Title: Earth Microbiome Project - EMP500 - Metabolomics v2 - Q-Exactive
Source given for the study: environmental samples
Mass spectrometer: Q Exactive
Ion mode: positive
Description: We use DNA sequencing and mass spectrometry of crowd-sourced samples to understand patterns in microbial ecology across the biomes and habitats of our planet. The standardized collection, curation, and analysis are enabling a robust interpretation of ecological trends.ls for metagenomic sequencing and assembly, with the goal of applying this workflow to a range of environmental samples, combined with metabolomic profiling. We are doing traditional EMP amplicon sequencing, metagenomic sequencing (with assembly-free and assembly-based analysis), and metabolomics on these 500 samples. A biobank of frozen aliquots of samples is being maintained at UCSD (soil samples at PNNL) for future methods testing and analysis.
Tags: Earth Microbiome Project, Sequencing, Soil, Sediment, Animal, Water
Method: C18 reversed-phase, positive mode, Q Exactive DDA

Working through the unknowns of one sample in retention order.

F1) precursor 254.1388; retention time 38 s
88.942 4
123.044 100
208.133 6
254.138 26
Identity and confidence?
Ion formula probably C13H20NO4+. Confidence 0.81.
Assigned peaks: 123.044 = C7H7O2+ (loss of C6H13NO2); 208.133 = C12H18NO2+ (loss of CH2O2); 254.138 = C13H20NO4+ (precursor)

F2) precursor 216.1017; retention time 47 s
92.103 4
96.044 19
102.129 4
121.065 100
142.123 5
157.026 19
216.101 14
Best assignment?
Likely formula C13H13NO2 ([M+H]+, ion C13H14NO2+). Confidence 0.80.
Assigned peaks: 96.044 = C5H6NO+ (loss of C8H8O); 121.065 = C8H9O+ (loss of C5H5NO); 216.101 = C13H14NO2+ (precursor)

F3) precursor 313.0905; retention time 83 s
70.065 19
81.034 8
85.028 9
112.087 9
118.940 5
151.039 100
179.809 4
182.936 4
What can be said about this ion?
By mass alone: 112.087 C5H10N3+, 85.028 C4H5O2+, 81.034 C5H5O+, 70.065 C4H8N+. Commonly read as 70.065 (proline immonium), though other structures fit. Tentative formulas, best first: C8H18N4O7P+ 0.26. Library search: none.

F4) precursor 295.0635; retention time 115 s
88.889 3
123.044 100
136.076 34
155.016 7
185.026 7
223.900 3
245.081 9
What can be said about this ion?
By mass alone: 123.044 C7H7O2+. Formula: undetermined. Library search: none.

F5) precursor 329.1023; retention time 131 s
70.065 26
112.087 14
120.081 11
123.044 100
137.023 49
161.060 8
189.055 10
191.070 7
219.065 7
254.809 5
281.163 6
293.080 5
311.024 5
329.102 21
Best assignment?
By mass alone: 123.044 C7H7O2+, 120.081 C8H10N+, 112.087 C5H10N3+, 70.065 C4H8N+. Commonly read as 70.065 (proline immonium), though other structures fit. Formula: undetermined. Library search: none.

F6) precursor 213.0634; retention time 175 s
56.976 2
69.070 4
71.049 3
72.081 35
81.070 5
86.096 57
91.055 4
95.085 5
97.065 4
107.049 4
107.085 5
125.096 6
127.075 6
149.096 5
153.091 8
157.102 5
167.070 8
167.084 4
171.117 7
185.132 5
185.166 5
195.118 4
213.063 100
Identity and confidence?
The ion is C10H10N2NaO2+. This ion alone may not settle the call.

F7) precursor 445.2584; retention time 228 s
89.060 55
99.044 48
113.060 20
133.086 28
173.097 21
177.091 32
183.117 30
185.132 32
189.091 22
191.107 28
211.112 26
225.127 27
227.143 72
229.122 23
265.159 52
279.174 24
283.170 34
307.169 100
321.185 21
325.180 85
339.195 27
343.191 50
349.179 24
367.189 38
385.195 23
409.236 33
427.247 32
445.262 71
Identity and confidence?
Neutral losses: H2O to 427.247. Tentative formulas, best first: C26H37O6+ 0.95. If C26H37O6+: peaks explained: 427.247 C26H35O5+, 409.236 C26H33O4+, 367.189 C23H27O4+, 349.179 C23H25O3+, 343.191 C21H27O4+, 339.195 C22H27O3+, 325.180 C21H25O3+, 283.170 C19H23O2+, 279.174 C20H23O+, 265.159 C19H21O+, 229.122 C15H17O2+, 227.143 C16H19O+, 225.127 C16H17O+, 211.112 C15H15O+, 191.107 C12H15O2+, 189.091 C12H13O2+, 185.132 C14H17+, 183.117 C14H15+, 177.091 C11H13O2+, 173.097 C12H13O+, 113.060 C6H9O2+, 99.044 C5H7O2+. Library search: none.

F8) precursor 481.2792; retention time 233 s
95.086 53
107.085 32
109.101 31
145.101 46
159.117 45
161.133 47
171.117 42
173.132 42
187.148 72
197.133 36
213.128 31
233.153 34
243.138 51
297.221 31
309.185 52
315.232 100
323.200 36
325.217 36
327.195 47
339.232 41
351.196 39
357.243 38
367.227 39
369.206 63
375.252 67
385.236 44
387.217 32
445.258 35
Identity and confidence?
Neutral losses: 2 H2O to 445.258. By mass alone: 173.132 C13H17+, 171.117 C13H15+, 161.133 C12H17+, 159.117 C12H15+, 145.101 C11H13+, 109.101 C8H13+, 107.085 C8H11+, 95.086 C7H11+. Formula: undetermined. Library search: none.

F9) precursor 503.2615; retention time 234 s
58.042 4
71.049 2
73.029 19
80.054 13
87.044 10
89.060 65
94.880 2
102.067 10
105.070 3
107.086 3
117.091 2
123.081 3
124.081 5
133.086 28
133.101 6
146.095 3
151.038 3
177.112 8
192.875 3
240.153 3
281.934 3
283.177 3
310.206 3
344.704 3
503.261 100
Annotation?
Ion formula probably C26H40NaO8+. Confidence 0.51.
Assigned peaks: 73.029 = C3H5O2+; 87.044 = C4H7O2+; 89.060 = C4H9O2+; 105.070 = C8H9+; 107.086 = C8H11+; 123.081 = C8H11O+; 133.086 = C6H13O3+; 133.101 = C10H13+; 151.038 = C8H7O3+; 177.112 = C8H17O4+; 503.261 = C26H40NaO8+ (precursor)

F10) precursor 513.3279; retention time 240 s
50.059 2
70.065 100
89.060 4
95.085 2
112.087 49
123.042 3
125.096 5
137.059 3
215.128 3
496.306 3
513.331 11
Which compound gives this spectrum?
By mass alone: 125.096 C8H13O+, 112.087 C5H10N3+, 70.065 C4H8N+. Commonly read as 70.065 (proline immonium), though other structures fit. Tentative formulas, best first: C25H45N4O7+ 0.29. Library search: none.

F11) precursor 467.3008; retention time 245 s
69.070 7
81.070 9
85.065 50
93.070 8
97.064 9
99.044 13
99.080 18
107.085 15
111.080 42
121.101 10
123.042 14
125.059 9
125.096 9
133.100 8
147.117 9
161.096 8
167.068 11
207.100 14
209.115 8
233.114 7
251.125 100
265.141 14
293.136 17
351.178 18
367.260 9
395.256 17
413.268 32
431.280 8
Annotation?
By mass alone: 147.117 C11H15+, 125.096 C8H13O+, 111.080 C7H11O+, 107.085 C8H11+, 99.080 C6H11O+, 99.044 C5H7O2+, 97.064 C6H9O+, 93.070 C7H9+, 85.065 C5H9O+, 81.070 C6H9+, 69.070 C5H9+. Formula: undetermined. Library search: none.

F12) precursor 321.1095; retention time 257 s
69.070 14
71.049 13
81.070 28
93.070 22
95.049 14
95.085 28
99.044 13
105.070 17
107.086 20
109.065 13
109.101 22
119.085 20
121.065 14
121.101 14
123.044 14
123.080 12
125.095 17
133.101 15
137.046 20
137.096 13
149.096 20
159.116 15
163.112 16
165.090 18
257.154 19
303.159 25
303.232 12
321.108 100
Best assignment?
[M+Na]+ of C18H18O4, probably Enterolactone, O=C1OCC(Cc2cccc(O)c2)C1Cc1cccc(O)c1. Likely class: Furanoid lignans. This ion alone may not settle the call. Confidence 0.85.
Assigned peaks: 69.070 = C5H9+; 71.049 = C4H7O+; 81.070 = C6H9+; 93.070 = C7H9+; 95.049 = C6H7O+ (*c1cccc(O)c1); 95.085 = C7H11+; 99.044 = C5H7O2+; 105.070 = C8H9+; 107.086 = C8H11+; 109.065 = C7H9O+ (*Cc1cccc(O)c1); 109.101 = C8H13+; 119.085 = C9H11+; 121.065 = C8H9O+; 123.044 = C7H7O2+ (loss of C11H11NaO2); 123.080 = C8H11O+ (loss of C10H7NaO3); 125.095 = C8H13O+ (loss of C10H5NaO3); 133.101 = C10H13+ (loss of C8H5NaO4); 137.096 = C9H13O+ (loss of C9H5NaO3); 149.096 = C10H13O+ (loss of C8H5NaO3); 159.116 = C12H15+ (loss of C6H3NaO4); 163.112 = C11H15O+ (loss of C7H3NaO3); 165.090 = C10H13O2+ (loss of C8H5NaO2); 321.108 = C18H18NaO4+ (precursor)

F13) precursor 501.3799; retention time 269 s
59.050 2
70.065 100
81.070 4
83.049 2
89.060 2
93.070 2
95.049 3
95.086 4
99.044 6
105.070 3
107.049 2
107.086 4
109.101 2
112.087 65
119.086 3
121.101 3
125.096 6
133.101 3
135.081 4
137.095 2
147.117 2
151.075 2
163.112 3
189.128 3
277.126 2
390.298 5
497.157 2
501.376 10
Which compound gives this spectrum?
By mass alone: 125.096 C8H13O+, 112.087 C5H10N3+, 99.044 C5H7O2+, 70.065 C4H8N+. Commonly read as 70.065 (proline immonium), though other structures fit. Tentative formulas, best first: C29H49N4O3+ 0.38. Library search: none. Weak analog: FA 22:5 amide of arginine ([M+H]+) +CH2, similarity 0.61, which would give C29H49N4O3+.

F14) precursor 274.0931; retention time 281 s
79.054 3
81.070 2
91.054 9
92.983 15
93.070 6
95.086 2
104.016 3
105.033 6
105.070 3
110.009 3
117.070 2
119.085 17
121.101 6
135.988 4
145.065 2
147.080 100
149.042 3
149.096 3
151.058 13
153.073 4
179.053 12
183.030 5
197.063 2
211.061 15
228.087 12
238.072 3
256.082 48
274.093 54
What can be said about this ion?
Likely formula C12H19NO2S2 ([M+H]+, ion C12H20NO2S2+). Confidence 0.80.
Assigned peaks: 91.054 = C7H7+ (loss of C5H13NO2S2); 92.983 = C2H5S2+ (loss of C10H15NO2); 93.070 = C7H9+ (loss of C5H11NO2S2); 105.033 = C7H5O+ (loss of C5H15NOS2); 119.085 = C9H11+ (loss of C3H9NO2S2); 135.988 = C3H6NOS2+ (loss of C9H14O); 147.080 = C10H11O+ (loss of C2H9NOS2); 151.058 = C9H11S+ (loss of C3H9NO2S); 153.073 = C9H13S+ (loss of C3H7NO2S); 179.053 = C10H11OS+ (loss of C2H9NOS); 183.030 = C9H11S2+ (loss of C3H9NO2); 211.061 = C11H15S2+ (loss of CH5NO2); 228.087 = C11H18NS2+ (loss of CH2O2); 256.082 = C12H18NOS2+ (loss of H2O); 274.093 = C12H20NO2S2+ (precursor)

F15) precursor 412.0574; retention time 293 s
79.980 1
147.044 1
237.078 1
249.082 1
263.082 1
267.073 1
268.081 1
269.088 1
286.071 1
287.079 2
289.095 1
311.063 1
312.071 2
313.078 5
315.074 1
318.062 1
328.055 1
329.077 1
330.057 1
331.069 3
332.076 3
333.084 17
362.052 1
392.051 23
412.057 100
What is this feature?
[M+H]+ of C17H12F3N3O4S, probably Carboxylic acid celecoxib, NS(=O)(=O)c1ccc(-n2nc(C(F)(F)F)cc2-c2ccc(C(=O)O)cc2)cc1. Likely class: Azoles. Confidence 0.82.
Structure candidates for C17H12F3N3O4S [M+H]+, most likely first: Carboxylic acid celecoxib, NS(=O)(=O)c1ccc(-n2nc(C(F)(F)F)cc2-c2ccc(C(=O)O)cc2)cc1: 0.82; none of these: 0.18
Assigned peaks: 249.082 = C16H10FN2+ (loss of CH3F2NO4S); 267.073 = C16H9F2N2+ (loss of CH4FNO4S); 287.079 = C16H10F3N2+ (loss of CH3NO4S); 330.057 = C17H10F2NO4+ (loss of H3FN2S); 331.069 = C17H10F3N2O2+ (*c1ccc(-n2nc(C(F)(F)F)cc2-c2ccc(C(=O)O)cc2)cc1); 332.076 = C17H11F3N2O2+•; 333.084 = C17H12F3N2O2+ (*c1ccc(-n2nc(C(F)(F)F)cc2-c2ccc(C(=O)O)cc2)cc1); 392.051 = C17H12F2N3O4S+ (loss of HF); 412.057 = C17H13F3N3O4S+ (precursor)
